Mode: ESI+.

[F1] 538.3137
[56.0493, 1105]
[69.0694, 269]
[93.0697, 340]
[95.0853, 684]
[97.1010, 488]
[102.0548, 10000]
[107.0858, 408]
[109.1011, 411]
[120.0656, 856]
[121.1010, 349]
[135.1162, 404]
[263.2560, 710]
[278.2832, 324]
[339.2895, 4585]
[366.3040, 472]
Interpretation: Ion C25H49NO9P+, likely [M+H]+ of C25H48NO9P; structure open. Class: Glycerophospholipids. Estimated probability 0.98. Retention 20.7 min.
Annotated peaks: 339.2895 C21H39O3+; 135.1162 C10H15+; 120.0656 C4H10NO3+; 109.1011 C8H13+; 107.0858 C8H11+; 102.0548 C4H8NO2+; 97.1010 C7H13+; 95.0853 C7H11+; 56.0493 C3H6N+
Candidates for C25H48NO9P [M+H]+, with the chance of each: CCCCCCCCC=CCCCCCCCC(=O)OCC(O)COP(=O)(O)OC(C)C(N)C(=O)O, p=28%; none of these, p=72%

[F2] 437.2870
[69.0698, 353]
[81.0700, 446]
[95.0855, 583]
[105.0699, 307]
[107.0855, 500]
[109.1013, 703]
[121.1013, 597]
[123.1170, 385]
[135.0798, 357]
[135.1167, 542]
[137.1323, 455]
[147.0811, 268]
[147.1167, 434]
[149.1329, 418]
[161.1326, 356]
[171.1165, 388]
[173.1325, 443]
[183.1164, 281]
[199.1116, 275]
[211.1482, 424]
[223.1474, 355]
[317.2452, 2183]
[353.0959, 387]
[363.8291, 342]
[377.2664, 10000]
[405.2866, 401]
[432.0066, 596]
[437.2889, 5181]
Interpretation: Best ion formula, uncertain: C23H42NaO6+. Estimated probability 0.57. Retention 20.8 min.
Annotated peaks: 437.2889 precursor; 377.2664 C21H38NaO4+ (loss of C2H4O2); 317.2452 C19H34NaO2+; 211.1482 C16H19+; 173.1325 C13H17+; 149.1329 C11H17+; 147.1167 C11H15+; 137.1323 C10H17+; 135.1167 C10H15+; 121.1013 C9H13+; 109.1013 C8H13+; 107.0855 C8H11+; 95.0855 C7H11+; 81.0700 C6H9+

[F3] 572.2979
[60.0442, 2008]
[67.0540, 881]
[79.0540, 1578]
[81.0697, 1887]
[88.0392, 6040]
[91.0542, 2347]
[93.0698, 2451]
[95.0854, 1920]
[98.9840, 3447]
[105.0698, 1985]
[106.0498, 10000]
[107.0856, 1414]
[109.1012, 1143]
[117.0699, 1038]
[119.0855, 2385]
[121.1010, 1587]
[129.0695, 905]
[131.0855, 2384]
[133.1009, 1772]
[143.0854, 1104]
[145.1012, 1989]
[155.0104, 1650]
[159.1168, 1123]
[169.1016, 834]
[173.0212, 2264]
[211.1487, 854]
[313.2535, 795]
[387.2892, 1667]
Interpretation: A weak lead: LPS 22:5, C28H46NO9P, [M+H]+. Estimated probability 0.56. Retention 20.9 min.
Annotated peaks: 387.2892 C25H39O3+; 313.2535 C22H33O+; 211.1487 C16H19+; 173.0212 C3H10O6P+; 169.1016 C13H13+; 159.1168 C12H15+; 155.0104 C3H8O5P+; 145.1012 C11H13+; 143.0854 C11H11+; 133.1009 C10H13+; 131.0855 C10H11+; 129.0695 C10H9+; 121.1010 C9H13+; 119.0855 C9H11+; 117.0699 C9H9+; 109.1012 C8H13+; 107.0856 C8H11+; 106.0498 C3H8NO3+; 105.0698 C8H9+; 98.9840 H4O4P+; 95.0854 C7H11+; 93.0698 C7H9+; 91.0542 C7H7+; 88.0392 C3H6NO2+; 81.0697 C6H9+; 79.0540 C6H7+; 67.0540 C5H7+; 60.0442 C2H6NO+

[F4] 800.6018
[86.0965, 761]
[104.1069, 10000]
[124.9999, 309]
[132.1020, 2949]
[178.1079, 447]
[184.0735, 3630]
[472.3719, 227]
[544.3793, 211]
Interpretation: Low-mass fragments fit 132.1020 C6H14NO2+, 104.1069 C5H14NO+, 86.0965 C5H12N+. Retention 21.0 min.

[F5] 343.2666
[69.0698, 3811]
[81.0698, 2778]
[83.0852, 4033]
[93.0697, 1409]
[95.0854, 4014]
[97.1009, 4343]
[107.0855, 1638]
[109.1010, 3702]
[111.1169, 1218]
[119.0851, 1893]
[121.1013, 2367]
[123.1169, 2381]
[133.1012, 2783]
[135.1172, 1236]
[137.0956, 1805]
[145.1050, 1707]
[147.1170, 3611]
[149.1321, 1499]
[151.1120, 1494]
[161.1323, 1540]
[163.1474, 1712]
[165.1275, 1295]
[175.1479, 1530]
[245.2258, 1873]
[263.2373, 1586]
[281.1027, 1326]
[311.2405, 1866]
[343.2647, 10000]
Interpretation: Best ion formula, uncertain: C20H39O2S+. Estimated probability 0.56. Retention 21.1 min.
Annotated peaks: 343.2647 precursor; 311.2405 C19H35OS+ (loss of CH4O); 263.2373 C18H31O+ (loss of C2H8OS); 245.2258 C18H29+ (loss of C2H10O2S); 175.1479 C13H19+; 165.1275 C11H17O+; 163.1474 C12H19+; 161.1323 C12H17+; 151.1120 C10H15O+; 149.1321 C11H17+; 147.1170 C11H15+; 145.1050 C8H17S+; 137.0956 C9H13O+; 135.1172 C10H15+; 133.1012 C10H13+; 123.1169 C9H15+; 121.1013 C9H13+; 119.0851 C9H11+; 111.1169 C8H15+; 109.1010 C8H13+; 107.0855 C8H11+; 97.1009 C7H13+; 95.0854 C7H11+; 93.0697 C7H9+; 83.0852 C6H11+; 81.0698 C6H9+; 69.0698 C5H9+

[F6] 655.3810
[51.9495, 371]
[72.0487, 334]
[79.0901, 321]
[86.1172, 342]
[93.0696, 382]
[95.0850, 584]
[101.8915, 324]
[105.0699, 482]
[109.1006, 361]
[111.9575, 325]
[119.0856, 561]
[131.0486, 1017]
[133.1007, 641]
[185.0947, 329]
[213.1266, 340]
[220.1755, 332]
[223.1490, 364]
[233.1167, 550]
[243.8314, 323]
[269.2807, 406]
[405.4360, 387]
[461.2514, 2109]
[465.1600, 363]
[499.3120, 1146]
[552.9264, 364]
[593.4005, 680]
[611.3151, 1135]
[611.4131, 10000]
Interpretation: Best ion formula, uncertain: C36H56NaO9+. A better scan would help confirm this. Much of the strong signal is not assigned to this ion. Retention 21.1 min.

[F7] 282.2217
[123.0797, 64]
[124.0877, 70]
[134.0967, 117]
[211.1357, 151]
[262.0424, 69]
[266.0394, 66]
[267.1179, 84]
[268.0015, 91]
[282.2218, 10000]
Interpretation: Best ion formula, uncertain: C20H28N+. Retention 21.1 min.

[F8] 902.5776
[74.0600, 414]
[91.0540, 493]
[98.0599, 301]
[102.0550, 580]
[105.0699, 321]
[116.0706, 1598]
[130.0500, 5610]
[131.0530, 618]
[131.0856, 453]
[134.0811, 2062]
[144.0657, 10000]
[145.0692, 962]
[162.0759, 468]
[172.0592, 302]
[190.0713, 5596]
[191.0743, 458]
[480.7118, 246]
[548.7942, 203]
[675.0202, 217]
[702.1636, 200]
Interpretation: Best ion formula, uncertain: C55H76N5O6+. This ion alone may not settle the call. Estimated probability 0.58. Retention 21.2 min.
Annotated peaks: 190.0713 C7H12NO5+; 162.0759 C6H12NO4+; 144.0657 C6H10NO3+; 134.0811 C5H12NO3+; 131.0856 C10H11+; 130.0500 C5H8NO3+; 116.0706 C5H10NO2+; 102.0550 C4H8NO2+; 91.0540 C7H7+; 74.0600 C3H8NO+

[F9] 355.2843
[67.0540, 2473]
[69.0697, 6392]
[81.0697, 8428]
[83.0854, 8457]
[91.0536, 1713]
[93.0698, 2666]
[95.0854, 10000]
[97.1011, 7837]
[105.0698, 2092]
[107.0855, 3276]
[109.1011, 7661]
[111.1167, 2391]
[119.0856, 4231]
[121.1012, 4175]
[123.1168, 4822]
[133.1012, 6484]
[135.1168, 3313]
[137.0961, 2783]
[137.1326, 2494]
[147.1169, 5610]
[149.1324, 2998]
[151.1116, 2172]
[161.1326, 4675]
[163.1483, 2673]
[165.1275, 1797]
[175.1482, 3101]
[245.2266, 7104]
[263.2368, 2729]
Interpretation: Ion C21H39O4+, likely [M+H]+ of C21H38O4; structure open. Estimated probability 0.95. Retention 21.2 min.
Annotated peaks: 263.2368 C18H31O+ (loss of C3H8O3); 245.2266 C18H29+; 175.1482 C13H19+; 165.1275 C11H17O+; 163.1483 C12H19+; 161.1326 C12H17+; 151.1116 C10H15O+; 149.1324 C11H17+; 147.1169 C11H15+; 137.1326 C10H17+; 137.0961 C9H13O+; 135.1168 C10H15+; 133.1012 C10H13+; 123.1168 C9H15+; 121.1012 C9H13+; 119.0856 C9H11+; 111.1167 C8H15+; 109.1011 C8H13+; 107.0855 C8H11+; 105.0698 C8H9+; 97.1011 C7H13+; 95.0854 C7H11+; 93.0698 C7H9+; 91.0536 C7H7+; 83.0854 C6H11+; 81.0697 C6H9+; 69.0697 C5H9+; 67.0540 C5H7+

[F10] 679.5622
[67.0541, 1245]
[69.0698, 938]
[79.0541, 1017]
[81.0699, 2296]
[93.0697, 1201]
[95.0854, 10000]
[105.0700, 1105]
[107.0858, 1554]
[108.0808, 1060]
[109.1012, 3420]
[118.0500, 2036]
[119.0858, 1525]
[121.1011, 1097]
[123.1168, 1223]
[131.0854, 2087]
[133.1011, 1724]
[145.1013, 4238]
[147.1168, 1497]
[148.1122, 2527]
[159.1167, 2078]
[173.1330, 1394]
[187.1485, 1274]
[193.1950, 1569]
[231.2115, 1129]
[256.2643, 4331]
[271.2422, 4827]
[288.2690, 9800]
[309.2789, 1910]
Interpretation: Tentative formulas, best first: C40H75N2O6+, score 0.66. Assuming C40H75N2O6+: fragment formulas: 309.2789 C20H37O2+, 288.2690 C20H34N+, 271.2422 C20H31+, 256.2643 C16H34NO+, 231.2115 C17H27+, 193.1950 C14H25+, 187.1485 C14H19+, 173.1330 C13H17+, 159.1167 C12H15+, 148.1122 C10H14N+, 147.1168 C11H15+, 145.1013 C11H13+, 133.1011 C10H13+, 131.0854 C10H11+, 123.1168 C9H15+, 121.1011 C9H13+, 119.0858 C9H11+, 118.0500 C4H8NO3+, 109.1012 C8H13+, 108.0808 C7H10N+, 107.0858 C8H11+, 105.0700 C8H9+, 95.0854 C7H11+, 93.0697 C7H9+, 81.0699 C6H9+, 79.0541 C6H7+, 69.0698 C5H9+, 67.0541 C5H7+. Retention 21.2 min.

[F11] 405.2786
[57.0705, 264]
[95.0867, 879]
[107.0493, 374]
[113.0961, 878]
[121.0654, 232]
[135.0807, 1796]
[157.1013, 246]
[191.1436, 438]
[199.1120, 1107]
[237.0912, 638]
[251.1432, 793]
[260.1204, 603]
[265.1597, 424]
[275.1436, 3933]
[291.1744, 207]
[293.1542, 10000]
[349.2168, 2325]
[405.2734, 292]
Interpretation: Best ion formula, uncertain: C28H37O2+. Estimated probability 0.67. Retention 21.4 min.
Annotated peaks: 349.2168 C24H29O2+ (loss of C4H8); 293.1542 C20H21O2+; 275.1436 C20H19O+; 251.1432 C18H19O+; 237.0912 C16H13O2+; 199.1120 C14H15O+; 191.1436 C13H19O+; 135.0807 C9H11O+; 113.0961 C7H13O+

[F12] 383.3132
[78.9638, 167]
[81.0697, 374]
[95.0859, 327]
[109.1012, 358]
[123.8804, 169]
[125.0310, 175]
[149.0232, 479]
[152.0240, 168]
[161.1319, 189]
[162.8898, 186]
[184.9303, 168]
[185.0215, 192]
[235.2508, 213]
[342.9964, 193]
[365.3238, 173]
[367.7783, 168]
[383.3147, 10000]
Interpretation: Best ion formula, uncertain: C21H44NaO4+. This ion alone may not settle the call. Retention 21.4 min.

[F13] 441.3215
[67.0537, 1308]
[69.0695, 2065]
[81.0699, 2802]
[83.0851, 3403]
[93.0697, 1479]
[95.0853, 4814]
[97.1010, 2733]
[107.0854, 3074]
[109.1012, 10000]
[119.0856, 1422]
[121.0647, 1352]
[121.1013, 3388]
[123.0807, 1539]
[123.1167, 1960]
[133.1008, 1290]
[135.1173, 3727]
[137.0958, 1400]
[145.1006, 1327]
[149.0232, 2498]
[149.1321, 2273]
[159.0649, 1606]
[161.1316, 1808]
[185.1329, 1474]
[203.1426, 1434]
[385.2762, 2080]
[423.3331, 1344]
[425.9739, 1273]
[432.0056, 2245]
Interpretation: Best ion formula, uncertain: C25H45O6+. Estimated probability 0.83. Retention 21.5 min.
Annotated peaks: 203.1426 C14H19O+; 185.1329 C14H17+; 161.1316 C12H17+; 159.0649 C7H11O4+; 149.1321 C11H17+; 149.0232 C8H5O3+; 145.1006 C11H13+; 137.0958 C9H13O+; 135.1173 C10H15+; 133.1008 C10H13+; 123.1167 C9H15+; 123.0807 C8H11O+; 121.1013 C9H13+; 121.0647 C8H9O+; 119.0856 C9H11+; 109.1012 C8H13+; 107.0854 C8H11+; 97.1010 C7H13+; 95.0853 C7H11+; 93.0697 C7H9+; 83.0851 C6H11+; 81.0699 C6H9+; 69.0695 C5H9+; 67.0537 C5H7+

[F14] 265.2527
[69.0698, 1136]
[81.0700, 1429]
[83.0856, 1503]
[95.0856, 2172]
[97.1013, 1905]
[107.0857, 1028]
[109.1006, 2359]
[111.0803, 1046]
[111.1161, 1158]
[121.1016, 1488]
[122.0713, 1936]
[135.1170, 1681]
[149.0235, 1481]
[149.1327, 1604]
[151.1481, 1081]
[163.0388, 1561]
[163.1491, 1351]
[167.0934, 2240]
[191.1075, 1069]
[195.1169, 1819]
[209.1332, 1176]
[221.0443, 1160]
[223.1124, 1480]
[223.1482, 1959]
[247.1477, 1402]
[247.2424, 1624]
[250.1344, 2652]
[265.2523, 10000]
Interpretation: Composition C18H33O+; not identified further. Retention 21.8 min.

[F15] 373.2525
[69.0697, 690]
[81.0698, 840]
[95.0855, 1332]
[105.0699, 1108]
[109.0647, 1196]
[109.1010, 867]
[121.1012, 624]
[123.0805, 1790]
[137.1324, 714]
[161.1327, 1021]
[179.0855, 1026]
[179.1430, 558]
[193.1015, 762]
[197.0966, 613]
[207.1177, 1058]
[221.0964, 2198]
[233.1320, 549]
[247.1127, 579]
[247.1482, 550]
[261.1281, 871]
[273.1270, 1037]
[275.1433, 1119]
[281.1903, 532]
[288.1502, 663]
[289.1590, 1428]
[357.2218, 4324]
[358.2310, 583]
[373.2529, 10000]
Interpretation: Tentative formulas, best first: C27H33O+, score 0.90. Assuming C27H33O+: assigned ions: 357.2218 C26H29O+, 289.1590 C21H21O+, 281.1903 C20H25O+, 275.1433 C20H19O+, 273.1270 C20H17O+, 261.1281 C19H17O+, 247.1482 C19H19+, 233.1320 C18H17+, 221.0964 C16H13O+, 207.1177 C16H15+, 197.0966 C14H13O+, 193.1015 C15H13+, 179.1430 C12H19O+, 179.0855 C14H11+, 161.1327 C12H17+, 137.1324 C10H17+, 123.0805 C8H11O+, 121.1012 C9H13+, 109.1010 C8H13+, 109.0647 C7H9O+, 105.0699 C8H9+, 95.0855 C7H11+, 81.0698 C6H9+, 69.0697 C5H9+. Retention 21.8 min.

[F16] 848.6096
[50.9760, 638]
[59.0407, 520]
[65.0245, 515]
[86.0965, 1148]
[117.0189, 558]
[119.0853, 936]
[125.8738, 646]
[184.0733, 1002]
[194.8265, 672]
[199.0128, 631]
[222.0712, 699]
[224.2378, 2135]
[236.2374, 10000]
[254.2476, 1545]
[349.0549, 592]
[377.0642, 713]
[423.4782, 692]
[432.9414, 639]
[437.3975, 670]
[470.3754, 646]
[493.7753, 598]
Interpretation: Likely the lipid Hex2Cer 33:1;O2 (C45H85NO13, [M+H]+). Estimated probability 0.77. Retention 21.8 min.
Annotated peaks: 437.3975 C28H53O3+; 254.2476 C16H32NO+; 236.2374 C16H30N+; 224.2378 C15H30N+; 184.0733 C9H12O4+•; 119.0853 C9H11+; 117.0189 C4H5O4+; 86.0965 C5H12N+

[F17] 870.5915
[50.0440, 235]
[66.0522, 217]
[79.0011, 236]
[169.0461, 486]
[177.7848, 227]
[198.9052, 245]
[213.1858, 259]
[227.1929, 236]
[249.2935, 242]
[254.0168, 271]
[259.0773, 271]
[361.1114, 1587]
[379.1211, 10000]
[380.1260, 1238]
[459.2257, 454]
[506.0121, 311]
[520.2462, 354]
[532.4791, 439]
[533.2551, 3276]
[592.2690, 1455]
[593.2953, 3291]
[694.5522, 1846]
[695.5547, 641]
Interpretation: Likely the lipid Hex2Cer 33:1;O2 (C45H85NO13, [M+Na]+). This ion alone may not settle the call. Estimated probability 0.71. Retention 21.8 min.
Annotated peaks: 533.2551 C23H42NaO12+; 379.1211 C13H24NaO11+; 361.1114 C13H22NaO10+; 169.0461 C6H10NaO4+

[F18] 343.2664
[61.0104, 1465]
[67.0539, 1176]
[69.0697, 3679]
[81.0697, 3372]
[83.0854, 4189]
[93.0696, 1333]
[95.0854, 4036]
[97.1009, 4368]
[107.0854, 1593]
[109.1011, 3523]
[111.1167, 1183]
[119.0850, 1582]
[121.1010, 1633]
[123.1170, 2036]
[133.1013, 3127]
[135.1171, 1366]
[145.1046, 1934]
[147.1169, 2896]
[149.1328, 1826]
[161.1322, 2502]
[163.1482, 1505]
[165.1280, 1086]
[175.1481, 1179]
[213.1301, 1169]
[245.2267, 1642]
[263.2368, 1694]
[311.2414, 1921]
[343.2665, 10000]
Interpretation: Best ion formula, uncertain: C20H39O2S+. Estimated probability 0.56. Retention 22.0 min.
Annotated peaks: 343.2665 precursor; 263.2368 C18H31O+ (loss of C2H8OS); 245.2267 C18H29+ (loss of C2H10O2S); 213.1301 C12H21OS+; 175.1481 C13H19+; 165.1280 C11H17O+; 163.1482 C12H19+; 161.1322 C12H17+; 149.1328 C11H17+; 147.1169 C11H15+; 145.1046 C8H17S+; 135.1171 C10H15+; 133.1013 C10H13+; 123.1170 C9H15+; 121.1010 C9H13+; 119.0850 C9H11+; 111.1167 C8H15+; 109.1011 C8H13+; 107.0854 C8H11+; 97.1009 C7H13+; 95.0854 C7H11+; 93.0696 C7H9+; 83.0854 C6H11+; 81.0697 C6H9+; 69.0697 C5H9+; 67.0539 C5H7+; 61.0104 C2H5S+

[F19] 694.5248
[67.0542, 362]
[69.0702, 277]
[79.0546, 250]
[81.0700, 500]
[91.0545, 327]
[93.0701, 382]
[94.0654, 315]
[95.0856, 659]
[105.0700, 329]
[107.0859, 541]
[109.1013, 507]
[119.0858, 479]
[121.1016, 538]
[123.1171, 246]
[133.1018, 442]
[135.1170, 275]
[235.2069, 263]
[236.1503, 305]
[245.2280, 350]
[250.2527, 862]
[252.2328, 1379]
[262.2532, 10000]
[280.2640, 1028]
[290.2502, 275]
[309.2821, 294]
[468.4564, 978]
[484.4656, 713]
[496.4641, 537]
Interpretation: A weak lead: HexCer 34:4;O2, C40H71NO8, [M+H]+. Estimated probability 0.58. Retention 22.1 min.
Annotated peaks: 468.4564 C33H58N+; 280.2640 C18H34NO+; 262.2532 C18H32N+; 252.2328 C16H30NO+; 250.2527 C17H32N+; 133.1018 C10H13+; 121.1016 C9H13+; 119.0858 C9H11+; 109.1013 C8H13+; 107.0859 C8H11+; 95.0856 C7H11+; 81.0700 C6H9+

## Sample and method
Source given for the study: environmental samples
Mass spectrometer: Q Exactive
Preparation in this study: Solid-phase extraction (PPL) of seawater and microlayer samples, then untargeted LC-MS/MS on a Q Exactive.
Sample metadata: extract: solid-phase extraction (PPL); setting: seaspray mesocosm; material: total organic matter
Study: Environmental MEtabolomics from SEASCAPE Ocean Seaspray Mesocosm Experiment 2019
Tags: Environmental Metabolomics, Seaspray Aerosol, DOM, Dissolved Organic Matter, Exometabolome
